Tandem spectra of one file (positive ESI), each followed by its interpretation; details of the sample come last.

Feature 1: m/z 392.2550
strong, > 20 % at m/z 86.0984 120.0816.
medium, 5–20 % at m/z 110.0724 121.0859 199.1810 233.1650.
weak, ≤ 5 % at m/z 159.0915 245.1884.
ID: [M+H]+ of C21H33N3O4; a weak lead is Phe-Leu-Ile, CCC(C)C(NC(=O)C(CC(C)C)NC(=O)C(N)Cc1ccccc1)C(=O)O or something close to it. Estimated probability 0.52. Observed at 227 s.
Peaks:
m/z 110.0724 C5H8N3+
m/z 159.0915 C10H11N2+
m/z 199.1810 C11H23N2O+
m/z 233.1650 C14H21N2O+

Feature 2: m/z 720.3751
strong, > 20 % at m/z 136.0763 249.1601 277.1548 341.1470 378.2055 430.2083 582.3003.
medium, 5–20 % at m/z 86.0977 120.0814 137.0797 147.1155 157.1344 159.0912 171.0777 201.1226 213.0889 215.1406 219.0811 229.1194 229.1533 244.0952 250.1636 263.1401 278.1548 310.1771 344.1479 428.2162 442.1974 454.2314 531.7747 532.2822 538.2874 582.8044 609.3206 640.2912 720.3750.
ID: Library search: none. No confident formula. Low-mass fragments fit 171.0777 C7H11N2O3+, 157.1344 C8H17N2O+. Observed at 227 s.

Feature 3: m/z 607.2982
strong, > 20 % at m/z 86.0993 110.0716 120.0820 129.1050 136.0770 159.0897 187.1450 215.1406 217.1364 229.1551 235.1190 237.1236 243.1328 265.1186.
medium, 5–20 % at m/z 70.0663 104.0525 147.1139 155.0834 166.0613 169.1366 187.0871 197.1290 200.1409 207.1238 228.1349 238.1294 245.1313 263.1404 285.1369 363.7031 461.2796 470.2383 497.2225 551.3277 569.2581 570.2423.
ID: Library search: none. No confident formula. Low-mass fragments fit 147.1139 C6H15N2O2+, 110.0716 C5H8N3+. Commonly read as 110.0716 (histidine immonium), though other structures fit. Observed at 228 s.

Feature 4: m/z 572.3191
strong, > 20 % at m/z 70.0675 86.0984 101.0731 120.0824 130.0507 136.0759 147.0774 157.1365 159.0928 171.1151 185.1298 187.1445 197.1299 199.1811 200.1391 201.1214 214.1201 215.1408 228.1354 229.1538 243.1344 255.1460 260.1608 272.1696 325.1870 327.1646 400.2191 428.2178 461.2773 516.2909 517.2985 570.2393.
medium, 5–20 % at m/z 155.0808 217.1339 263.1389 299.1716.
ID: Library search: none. No confident formula. Low-mass fragments fit 159.0928 C10H11N2+, 147.0774 C5H11N2O3+, 130.0507 C5H8NO3+. Commonly read as 159.0928 (tryptophan immonium), though other structures fit. Observed at 229 s.

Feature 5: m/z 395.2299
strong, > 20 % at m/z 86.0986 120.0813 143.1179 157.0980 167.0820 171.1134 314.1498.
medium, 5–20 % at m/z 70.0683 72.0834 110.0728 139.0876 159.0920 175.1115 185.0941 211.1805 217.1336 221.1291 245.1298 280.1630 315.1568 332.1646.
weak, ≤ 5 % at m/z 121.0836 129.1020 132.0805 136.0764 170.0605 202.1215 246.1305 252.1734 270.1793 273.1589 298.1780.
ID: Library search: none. No confident formula. Low-mass fragments fit 159.0920 C10H11N2+, 157.0980 C7H13N2O2+, 139.0876 C7H11N2O+. Commonly read as 159.0920 (tryptophan immonium), though other structures fit. Observed at 230 s.

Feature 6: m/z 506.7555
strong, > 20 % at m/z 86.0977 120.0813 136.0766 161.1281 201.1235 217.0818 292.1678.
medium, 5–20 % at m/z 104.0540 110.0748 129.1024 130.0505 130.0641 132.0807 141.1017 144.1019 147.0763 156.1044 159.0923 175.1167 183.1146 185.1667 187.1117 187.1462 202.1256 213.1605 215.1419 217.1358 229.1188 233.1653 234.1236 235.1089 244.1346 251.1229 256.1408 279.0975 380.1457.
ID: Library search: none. No confident formula. Low-mass fragments fit 159.0923 C10H11N2+, 132.0807 C9H10N+, 130.0505 C5H8NO3+. Commonly read as 159.0923 (tryptophan immonium), though other structures fit. Observed at 231 s.

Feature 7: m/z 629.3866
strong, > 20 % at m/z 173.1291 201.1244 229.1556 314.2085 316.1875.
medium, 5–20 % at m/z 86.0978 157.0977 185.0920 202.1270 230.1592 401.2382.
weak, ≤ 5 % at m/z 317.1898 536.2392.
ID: Likely formula C29H52N6O9 ([M+H]+, ion C29H53N6O9+). Estimated probability 0.73. Observed at 232 s.
Peaks:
m/z 86.0978 C5H12N+
m/z 157.0977 C7H13N2O2+
m/z 173.1291 C8H17N2O2+
m/z 201.1244 C9H17N2O3+
m/z 229.1556 C11H21N2O3+
m/z 314.2085 C15H28N3O4+
m/z 316.1875 C14H26N3O5+
m/z 401.2382 C13H33N6O8+

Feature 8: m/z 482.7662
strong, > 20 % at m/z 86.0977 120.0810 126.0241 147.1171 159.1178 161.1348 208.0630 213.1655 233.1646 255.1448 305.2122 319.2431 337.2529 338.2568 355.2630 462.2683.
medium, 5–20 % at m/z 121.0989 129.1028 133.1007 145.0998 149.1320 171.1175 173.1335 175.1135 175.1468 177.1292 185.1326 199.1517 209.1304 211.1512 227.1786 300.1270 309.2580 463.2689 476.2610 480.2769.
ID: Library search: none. No confident formula. Low-mass fragments fit 173.1335 C13H17+, 171.1175 C13H15+, 159.1178 C12H15+, 147.1171 C11H15+. Observed at 234 s.

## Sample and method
Organism or sample type: Mus musculus
Mass spectrometer: impact
Sample: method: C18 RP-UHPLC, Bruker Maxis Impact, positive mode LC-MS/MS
